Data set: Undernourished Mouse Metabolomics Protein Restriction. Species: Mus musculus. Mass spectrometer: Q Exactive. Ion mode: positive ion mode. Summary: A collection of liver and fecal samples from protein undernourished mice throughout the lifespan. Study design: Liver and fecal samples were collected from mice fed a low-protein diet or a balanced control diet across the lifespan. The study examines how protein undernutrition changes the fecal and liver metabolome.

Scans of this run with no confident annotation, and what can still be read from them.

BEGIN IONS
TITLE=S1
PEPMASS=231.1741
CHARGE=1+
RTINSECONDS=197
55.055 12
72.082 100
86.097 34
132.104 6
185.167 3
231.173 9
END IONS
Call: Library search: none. Formula: undetermined. Small ions: 132.104 C6H14NO2+, 86.097 C5H12N+, 55.055 C4H7+. Commonly read as 86.097 (leucine or isoleucine immonium), though other structures fit.

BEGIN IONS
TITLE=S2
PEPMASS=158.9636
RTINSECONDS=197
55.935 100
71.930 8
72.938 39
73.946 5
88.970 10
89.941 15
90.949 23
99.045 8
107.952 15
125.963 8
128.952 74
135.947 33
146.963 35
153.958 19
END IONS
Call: Reads as inorganic or metal-containing ion. Confidence 0.80.

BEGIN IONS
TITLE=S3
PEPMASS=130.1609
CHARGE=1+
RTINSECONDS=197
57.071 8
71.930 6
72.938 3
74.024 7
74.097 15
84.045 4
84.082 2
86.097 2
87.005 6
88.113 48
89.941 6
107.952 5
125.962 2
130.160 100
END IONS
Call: Composition C8H20N+; not identified further. Likely class: Organonitrogen compounds. A better scan would help confirm this. Confidence 0.95.
Peak formulas, by exact mass: m/z 57.071 C4H9+ (loss of C4H11N) | m/z 74.097 C4H12N+ (loss of C4H8) | m/z 86.097 C5H12N+ (loss of C3H8) | m/z 88.113 C5H14N+ (loss of C3H6) | m/z 130.160 C8H20N+ precursor

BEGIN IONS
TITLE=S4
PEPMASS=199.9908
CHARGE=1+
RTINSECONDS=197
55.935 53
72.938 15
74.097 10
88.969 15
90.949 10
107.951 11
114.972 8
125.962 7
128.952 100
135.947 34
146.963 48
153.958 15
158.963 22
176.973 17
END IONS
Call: Reads as inorganic or metal-containing ion. Confidence 0.80.

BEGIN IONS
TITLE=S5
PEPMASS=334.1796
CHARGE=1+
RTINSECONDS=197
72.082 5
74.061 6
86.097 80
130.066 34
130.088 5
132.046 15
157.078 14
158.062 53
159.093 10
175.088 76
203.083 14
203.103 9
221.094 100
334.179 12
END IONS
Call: Likely formula C17H23N3O4 ([M+H]+, ion C17H24N3O4+). A better scan would help confirm this. Confidence 0.71.
Structure candidates for C17H23N3O4 [M+H]+, most likely first: CC(C)CC(NC(=O)C(N)CC1C(=O)Nc2ccccc21)C(=O)O, p=0.09 | CC(C)CC(N)C(=O)NC(CC1C(=O)Nc2ccccc21)C(=O)O (in silico), p=0.05 | none of these, p=0.86
Peak formulas, by exact mass: m/z 72.082 C4H10N+ | m/z 74.061 C3H8NO+ | m/z 86.097 C5H12N+ | m/z 130.066 C9H8N+ | m/z 130.088 C6H12NO2+ | m/z 132.046 C8H6NO+ | m/z 157.078 C10H9N2+ | m/z 158.062 C10H8NO+ | m/z 159.093 C10H11N2+ | m/z 175.088 C10H11N2O+ | m/z 203.083 C11H11N2O2+ | m/z 203.103 C8H15N2O4+ | m/z 334.179 C17H24N3O4+ precursor

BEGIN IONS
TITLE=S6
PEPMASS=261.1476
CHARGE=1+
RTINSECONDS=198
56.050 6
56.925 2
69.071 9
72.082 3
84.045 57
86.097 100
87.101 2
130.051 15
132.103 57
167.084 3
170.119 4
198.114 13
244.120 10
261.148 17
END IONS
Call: Tentatively gamma-Glutamylleucine, CC(C)CC(NC(=O)CCC(N)C(=O)O)C(=O)O or a related isomer (C11H20N2O5, [M+H]+). Likely class: Carboxylic acids and derivatives. Confidence 0.58.
Structure candidates for C11H20N2O5 [M+H]+, most likely first: gamma-Glutamylleucine, CC(C)CC(NC(=O)CCC(N)C(=O)O)C(=O)O, p=0.58 | gamma-Glu-Ile, CCC(C)C(NC(=O)CCC(N)C(=O)O)C(=O)O, p=0.15 | 2-[[(4S)-4-amino-4-carboxybutanoyl]amino]hexanoic acid, CCCCC(NC(=O)CCC(N)C(=O)O)C(=O)O, p=0.08 | none of these, p=0.19
Peak formulas, by exact mass: m/z 56.050 C3H6N+ | m/z 69.071 C5H9+ | m/z 84.045 C4H6NO+ | m/z 86.097 C5H12N+ | m/z 130.051 C5H8NO3+ | m/z 132.103 C6H14NO2+ | m/z 198.114 C10H16NO3+ (loss of CH5NO2) | m/z 244.120 C11H18NO5+ (loss of NH3) | m/z 261.148 C11H21N2O5+ precursor

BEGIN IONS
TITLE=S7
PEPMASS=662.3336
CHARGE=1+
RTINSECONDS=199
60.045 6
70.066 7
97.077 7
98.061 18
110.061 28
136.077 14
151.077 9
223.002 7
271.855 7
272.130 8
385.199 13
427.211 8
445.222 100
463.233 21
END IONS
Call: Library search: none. Formula: undetermined. Small ions: 97.077 C5H9N2+, 70.066 C4H8N+, 60.045 C2H6NO+.

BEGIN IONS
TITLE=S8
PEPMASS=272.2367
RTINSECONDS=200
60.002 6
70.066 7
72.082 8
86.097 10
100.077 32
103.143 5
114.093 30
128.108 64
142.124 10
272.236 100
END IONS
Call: Ion formula probably C14H30N3O2+. A better scan would help confirm this. Confidence 0.87.
Peak formulas, by exact mass: m/z 70.066 C4H8N+ | m/z 72.082 C4H10N+ | m/z 86.097 C5H12N+ | m/z 100.077 C5H10NO+ | m/z 114.093 C6H12NO+ | m/z 128.108 C7H14NO+ | m/z 142.124 C8H16NO+ | m/z 272.236 C14H30N3O2+ precursor

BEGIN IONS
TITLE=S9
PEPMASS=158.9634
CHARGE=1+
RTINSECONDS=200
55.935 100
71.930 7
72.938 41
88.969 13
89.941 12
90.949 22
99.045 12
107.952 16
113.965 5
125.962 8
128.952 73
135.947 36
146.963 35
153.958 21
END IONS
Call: Reads as inorganic or metal-containing ion. Confidence 0.80.

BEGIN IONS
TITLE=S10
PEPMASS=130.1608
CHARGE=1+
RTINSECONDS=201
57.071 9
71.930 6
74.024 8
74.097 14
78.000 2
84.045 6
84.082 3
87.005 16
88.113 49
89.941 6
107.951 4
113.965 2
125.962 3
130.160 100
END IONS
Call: Composition C8H20N+; not identified further. Likely class: Organonitrogen compounds. A better scan would help confirm this. Confidence 0.94.
Peak formulas, by exact mass: m/z 57.071 C4H9+ (loss of C4H11N) | m/z 74.097 C4H12N+ (loss of C4H8) | m/z 88.113 C5H14N+ (loss of C3H6) | m/z 130.160 C8H20N+ precursor

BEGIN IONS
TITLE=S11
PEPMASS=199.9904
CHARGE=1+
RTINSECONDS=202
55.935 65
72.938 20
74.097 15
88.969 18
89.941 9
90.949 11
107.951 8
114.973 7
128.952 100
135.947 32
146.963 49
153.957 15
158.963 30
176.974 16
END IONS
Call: Reads as inorganic or metal-containing ion. Confidence 0.80.

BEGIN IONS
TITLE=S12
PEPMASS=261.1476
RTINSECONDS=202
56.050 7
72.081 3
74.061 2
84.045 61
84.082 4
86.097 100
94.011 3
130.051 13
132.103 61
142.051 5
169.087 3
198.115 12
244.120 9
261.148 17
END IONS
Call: Tentatively gamma-Glutamylleucine, CC(C)CC(NC(=O)CCC(N)C(=O)O)C(=O)O or a related isomer (C11H20N2O5, [M+H]+). Likely class: Carboxylic acids and derivatives. Confidence 0.57.
Structure candidates for C11H20N2O5 [M+H]+, most likely first: gamma-Glutamylleucine, CC(C)CC(NC(=O)CCC(N)C(=O)O)C(=O)O, p=0.57 | gamma-Glu-Ile, CCC(C)C(NC(=O)CCC(N)C(=O)O)C(=O)O, p=0.15 | 2-[[(4S)-4-amino-4-carboxybutanoyl]amino]hexanoic acid, CCCCC(NC(=O)CCC(N)C(=O)O)C(=O)O, p=0.08 | none of these, p=0.20
Peak formulas, by exact mass: m/z 56.050 C3H6N+ | m/z 84.045 C4H6NO+ | m/z 84.082 C5H10N+ | m/z 86.097 C5H12N+ | m/z 130.051 C5H8NO3+ | m/z 132.103 C6H14NO2+ | m/z 142.051 C6H8NO3+ | m/z 198.115 C10H16NO3+ (loss of CH5NO2) | m/z 244.120 C11H18NO5+ (loss of NH3) | m/z 261.148 C11H21N2O5+ precursor

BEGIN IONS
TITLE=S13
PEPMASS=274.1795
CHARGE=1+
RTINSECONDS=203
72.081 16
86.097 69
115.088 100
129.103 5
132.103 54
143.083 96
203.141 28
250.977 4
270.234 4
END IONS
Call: Ion formula probably C12H24N3O4+. A better scan would help confirm this. Confidence 0.69.
Peak formulas, by exact mass: m/z 72.081 C4H10N+ | m/z 86.097 C5H12N+ | m/z 115.088 C5H11N2O+ | m/z 129.103 C6H13N2O+ | m/z 132.103 C6H14NO2+ | m/z 143.083 C6H11N2O2+ | m/z 203.141 C9H19N2O3+ (loss of C3H5NO)

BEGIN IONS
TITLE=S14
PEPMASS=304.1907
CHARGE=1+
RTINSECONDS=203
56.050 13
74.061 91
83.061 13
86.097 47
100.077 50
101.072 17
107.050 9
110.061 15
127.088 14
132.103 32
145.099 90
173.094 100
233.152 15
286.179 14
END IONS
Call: Ion formula probably C18H26NO3+. Confidence 0.74.
Peak formulas, by exact mass: m/z 56.050 C3H6N+ | m/z 74.061 C3H8NO+ | m/z 86.097 C5H12N+ | m/z 100.077 C5H10NO+ | m/z 107.050 C7H7O+ | m/z 110.061 C6H8NO+ | m/z 132.103 C6H14NO2+ | m/z 233.152 C15H21O2+ (loss of C3H5NO) | m/z 286.179 C18H24NO2+ (loss of H2O)

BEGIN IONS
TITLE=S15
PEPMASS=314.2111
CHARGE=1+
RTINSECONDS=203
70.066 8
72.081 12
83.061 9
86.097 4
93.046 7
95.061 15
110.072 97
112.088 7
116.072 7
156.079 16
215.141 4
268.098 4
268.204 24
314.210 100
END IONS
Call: Composition C15H28N3O4+; not identified further. A better scan would help confirm this. Confidence 0.93.
Peak formulas, by exact mass: m/z 70.066 C4H8N+ | m/z 72.081 C4H10N+ | m/z 83.061 C4H7N2+ | m/z 93.046 C5H5N2+ | m/z 95.061 C5H7N2+ | m/z 110.072 C5H8N3+ | m/z 112.088 C5H10N3+ | m/z 116.072 C5H10NO2+ | m/z 215.141 C10H19N2O3+ (loss of C5H9NO) | m/z 268.204 C14H26N3O2+ (loss of CH2O2) | m/z 314.210 C15H28N3O4+ precursor

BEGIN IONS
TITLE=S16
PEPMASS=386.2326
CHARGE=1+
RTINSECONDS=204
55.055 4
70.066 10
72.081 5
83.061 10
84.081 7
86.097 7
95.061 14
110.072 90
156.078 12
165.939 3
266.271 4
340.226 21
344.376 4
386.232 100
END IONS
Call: Ion formula probably C18H32N3O6+. Likely class: Carboxylic acids and derivatives. Confidence 0.89.
Peak formulas, by exact mass: m/z 55.055 C4H7+ | m/z 70.066 C4H8N+ | m/z 72.081 C4H10N+ | m/z 83.061 C4H7N2+ | m/z 84.081 C5H10N+ | m/z 86.097 C5H12N+ | m/z 95.061 C5H7N2+ | m/z 110.072 C5H8N3+ | m/z 340.226 C17H30N3O4+ (loss of CH2O2) | m/z 386.232 C18H32N3O6+ precursor

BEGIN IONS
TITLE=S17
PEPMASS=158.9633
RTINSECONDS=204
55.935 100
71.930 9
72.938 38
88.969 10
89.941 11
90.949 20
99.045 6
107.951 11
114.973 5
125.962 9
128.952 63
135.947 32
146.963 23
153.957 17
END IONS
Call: Reads as inorganic or metal-containing ion. Confidence 0.80.

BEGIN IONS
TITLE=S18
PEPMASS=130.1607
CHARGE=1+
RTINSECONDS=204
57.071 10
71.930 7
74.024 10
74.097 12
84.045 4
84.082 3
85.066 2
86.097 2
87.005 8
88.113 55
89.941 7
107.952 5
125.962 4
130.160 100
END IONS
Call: Composition C8H20N+; not identified further. Likely class: Organonitrogen compounds. A better scan would help confirm this. Confidence 0.95.
Peak formulas, by exact mass: m/z 57.071 C4H9+ (loss of C4H11N) | m/z 74.097 C4H12N+ (loss of C4H8) | m/z 86.097 C5H12N+ (loss of C3H8) | m/z 88.113 C5H14N+ (loss of C3H6) | m/z 130.160 C8H20N+ precursor

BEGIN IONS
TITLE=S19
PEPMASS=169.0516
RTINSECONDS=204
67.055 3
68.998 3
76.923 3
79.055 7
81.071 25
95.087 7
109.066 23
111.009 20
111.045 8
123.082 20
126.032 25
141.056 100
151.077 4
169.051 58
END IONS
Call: Tentatively 2,6-Dimethoxyquinone, COC1=CC(=O)C=C(OC)C1=O (C8H8O4, [M+H]+). Likely class: Organooxygen compounds. Confidence 0.69.
Structure candidates for C8H8O4 [M+H]+, most likely first: 2,6-Dimethoxyquinone, COC1=CC(=O)C=C(OC)C1=O, p=0.69 | 2,5-Dimethoxy-1,4-benzoquinone, COC1=CC(=O)C(OC)=CC1=O, p=0.08 | 4,5-dimethoxycyclohexa-3,5-diene-1,2-dione, COC1=CC(=O)C(=O)C=C1OC, p=0.07 | 3,5-dimethoxycyclohexa-3,5-diene-1,2-dione, COC1=CC(=O)C(=O)C(OC)=C1, p=0.03 | none of these, p=0.13
Peak formulas, by exact mass: m/z 79.055 C6H7+ (loss of C2H2O4) | m/z 81.071 C6H9+ (loss of C2O4) | m/z 111.009 C5H3O3+ (loss of C3H6O) | m/z 111.045 C6H7O2+ (loss of C2H2O2) | m/z 141.056 C7H9O3+ (loss of CO) | m/z 169.051 C8H9O4+ precursor

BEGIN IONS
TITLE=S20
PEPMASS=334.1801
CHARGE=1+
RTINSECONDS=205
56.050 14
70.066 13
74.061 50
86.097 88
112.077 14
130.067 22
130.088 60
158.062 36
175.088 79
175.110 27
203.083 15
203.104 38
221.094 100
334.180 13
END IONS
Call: Likely formula C17H23N3O4 ([M+H]+, ion C17H24N3O4+). Confidence 0.77.
Structure candidates for C17H23N3O4 [M+H]+, most likely first: CC(C)CC(NC(=O)C(N)CC1C(=O)Nc2ccccc21)C(=O)O, p=0.14 | CC(C)CC(N)C(=O)NC(CC1C(=O)Nc2ccccc21)C(=O)O (in silico), p=0.07 | none of these, p=0.79
Peak formulas, by exact mass: m/z 56.050 C3H6N+ | m/z 70.066 C4H8N+ | m/z 74.061 C3H8NO+ | m/z 86.097 C5H12N+ | m/z 112.077 C6H10NO+ | m/z 130.067 C9H8N+ | m/z 130.088 C6H12NO2+ | m/z 158.062 C10H8NO+ | m/z 175.088 C10H11N2O+ | m/z 175.110 C7H15N2O3+ | m/z 203.083 C11H11N2O2+ | m/z 203.104 C8H15N2O4+ | m/z 334.180 C17H24N3O4+ precursor

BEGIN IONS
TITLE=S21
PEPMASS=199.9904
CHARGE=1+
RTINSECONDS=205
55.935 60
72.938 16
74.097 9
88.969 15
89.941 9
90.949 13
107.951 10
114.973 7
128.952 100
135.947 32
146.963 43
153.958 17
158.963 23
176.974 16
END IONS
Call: Reads as inorganic or metal-containing ion. Confidence 0.80.

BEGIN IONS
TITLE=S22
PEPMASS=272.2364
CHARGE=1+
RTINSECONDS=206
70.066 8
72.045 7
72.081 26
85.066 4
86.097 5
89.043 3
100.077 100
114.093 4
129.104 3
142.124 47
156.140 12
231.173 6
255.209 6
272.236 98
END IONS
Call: Likely formula C14H29N3O2 ([M+H]+, ion C14H30N3O2+). Confidence 0.82.
Structure candidates for C14H29N3O2 [M+H]+, most likely first: CCCCC(=O)NCCCCNCCCNC(C)=O (in silico), p=0.16 | CCCCC(=O)NCCCNCCCCNC(C)=O (in silico), p=0.05 | none of these, p=0.79
Peak formulas, by exact mass: m/z 70.066 C4H8N+ | m/z 72.045 C3H6NO+ | m/z 72.081 C4H10N+ | m/z 86.097 C5H12N+ | m/z 100.077 C5H10NO+ | m/z 114.093 C6H12NO+ | m/z 142.124 C8H16NO+ | m/z 156.140 C9H18NO+ | m/z 255.209 C14H27N2O2+ (loss of NH3) | m/z 272.236 C14H30N3O2+ precursor

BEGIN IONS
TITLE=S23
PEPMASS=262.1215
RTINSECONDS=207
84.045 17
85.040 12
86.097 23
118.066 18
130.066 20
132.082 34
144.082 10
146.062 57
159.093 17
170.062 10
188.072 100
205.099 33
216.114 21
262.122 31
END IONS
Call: Ion formula probably C10H20N3O3S+. Confidence 0.73.
Peak formulas, by exact mass: m/z 84.045 C4H6NO+ | m/z 85.040 C3H5N2O+ | m/z 86.097 C5H12N+ | m/z 118.066 C8H8N+ | m/z 130.066 C9H8N+ | m/z 132.082 C9H10N+ | m/z 144.082 C10H10N+ | m/z 146.062 C9H8NO+ | m/z 170.062 C8H12NOS+ (loss of C2H8N2O2) | m/z 188.072 C8H14NO2S+ (loss of C2H6N2O) | m/z 205.099 C8H17N2O2S+ (loss of C2H3NO) | m/z 262.122 C10H20N3O3S+ precursor

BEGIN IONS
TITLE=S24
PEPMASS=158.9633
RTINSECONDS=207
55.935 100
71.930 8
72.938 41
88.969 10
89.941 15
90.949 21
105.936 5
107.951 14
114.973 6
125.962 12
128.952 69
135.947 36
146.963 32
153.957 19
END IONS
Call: Reads as inorganic or metal-containing ion. Confidence 0.80.

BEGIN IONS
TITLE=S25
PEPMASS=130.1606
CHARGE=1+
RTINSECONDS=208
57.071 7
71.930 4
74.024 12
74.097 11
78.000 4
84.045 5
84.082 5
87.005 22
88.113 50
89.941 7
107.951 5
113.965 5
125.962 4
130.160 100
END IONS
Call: Composition C8H20N+; not identified further. Likely class: Organonitrogen compounds. A better scan would help confirm this. Confidence 0.95.
Peak formulas, by exact mass: m/z 57.071 C4H9+ (loss of C4H11N) | m/z 74.097 C4H12N+ (loss of C4H8) | m/z 88.113 C5H14N+ (loss of C3H6) | m/z 130.160 C8H20N+ precursor

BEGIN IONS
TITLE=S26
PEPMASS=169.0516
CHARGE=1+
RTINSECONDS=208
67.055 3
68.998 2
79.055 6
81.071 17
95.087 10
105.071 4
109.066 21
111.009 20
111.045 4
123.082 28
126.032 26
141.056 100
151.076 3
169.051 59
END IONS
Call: Tentatively 2,6-Dimethoxyquinone, COC1=CC(=O)C=C(OC)C1=O (C8H8O4, [M+H]+). Likely class: Organooxygen compounds. Confidence 0.69.
Structure candidates for C8H8O4 [M+H]+, most likely first: 2,6-Dimethoxyquinone, COC1=CC(=O)C=C(OC)C1=O, p=0.69 | 2,5-Dimethoxy-1,4-benzoquinone, COC1=CC(=O)C(OC)=CC1=O, p=0.08 | 4,5-dimethoxycyclohexa-3,5-diene-1,2-dione, COC1=CC(=O)C(=O)C=C1OC, p=0.07 | 3,5-dimethoxycyclohexa-3,5-diene-1,2-dione, COC1=CC(=O)C(=O)C(OC)=C1, p=0.03 | none of these, p=0.13
Peak formulas, by exact mass: m/z 79.055 C6H7+ (loss of C2H2O4) | m/z 81.071 C6H9+ (loss of C2O4) | m/z 111.009 C5H3O3+ (loss of C3H6O) | m/z 141.056 C7H9O3+ (loss of CO) | m/z 169.051 C8H9O4+ precursor

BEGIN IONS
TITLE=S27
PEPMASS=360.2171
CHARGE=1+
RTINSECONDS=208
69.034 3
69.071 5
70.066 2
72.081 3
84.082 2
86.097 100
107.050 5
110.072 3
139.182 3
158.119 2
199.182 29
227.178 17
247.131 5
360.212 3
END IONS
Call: Likely formula C16H29N3O6 ([M+H]+, ion C16H30N3O6+). Confidence 0.99.
Structure candidates for C16H29N3O6 [M+H]+, most likely first: Ile-Ile-Asp, CCC(C)C(N)C(=O)NC(C(=O)NC(CC(=O)O)C(=O)O)C(C)CC, p=0.11 | Ile-Leu-Asp, CCC(C)C(N)C(=O)NC(CC(C)C)C(=O)NC(CC(=O)O)C(=O)O, p=0.09 | Leu-Ile-Asp, CCC(C)C(NC(=O)C(N)CC(C)C)C(=O)NC(CC(=O)O)C(=O)O, p=0.08 | Leu-Leu-Asp, CC(C)CC(N)C(=O)NC(CC(C)C)C(=O)NC(CC(=O)O)C(=O)O, p=0.06 | none of these, p=0.66
Peak formulas, by exact mass: m/z 69.071 C5H9+ | m/z 86.097 C5H12N+ | m/z 107.050 C7H7O+ | m/z 199.182 C11H23N2O+ | m/z 227.178 C12H23N2O2+ | m/z 360.212 C16H30N3O6+ precursor

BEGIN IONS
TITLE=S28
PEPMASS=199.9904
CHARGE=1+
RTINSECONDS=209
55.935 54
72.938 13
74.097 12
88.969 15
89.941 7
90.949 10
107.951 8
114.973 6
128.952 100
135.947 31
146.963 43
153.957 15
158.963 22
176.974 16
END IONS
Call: Reads as inorganic or metal-containing ion. Confidence 0.80.

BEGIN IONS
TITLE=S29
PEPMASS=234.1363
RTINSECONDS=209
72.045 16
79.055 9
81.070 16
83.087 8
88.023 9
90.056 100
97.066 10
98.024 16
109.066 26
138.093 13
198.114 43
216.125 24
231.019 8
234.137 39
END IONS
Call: Likely formula C10H19NO5 ([M+H]+, ion C10H20NO5+). A better scan would help confirm this. Confidence 0.86.
Structure candidates for C10H19NO5 [M+H]+, most likely first: CC(O)C(C)(C)C(O)C(=O)NCCC(=O)O, p=0.16 | CCC(C)(CO)C(O)C(=O)NCCC(=O)O (in silico), p=0.08 | CC(C)(CCO)C(O)C(=O)NCCC(=O)O, p=0.03 | none of these, p=0.73
Peak formulas, by exact mass: m/z 72.045 C3H6NO+ | m/z 79.055 C6H7+ | m/z 81.070 C6H9+ | m/z 83.087 C6H11+ | m/z 90.056 C3H8NO2+ | m/z 97.066 C6H9O+ | m/z 98.024 C4H4NO2+ | m/z 109.066 C7H9O+ | m/z 138.093 C8H12NO+ (loss of C2H8O4) | m/z 198.114 C10H16NO3+ (loss of 2 H2O) | m/z 216.125 C10H18NO4+ (loss of H2O) | m/z 234.137 C10H20NO5+ precursor
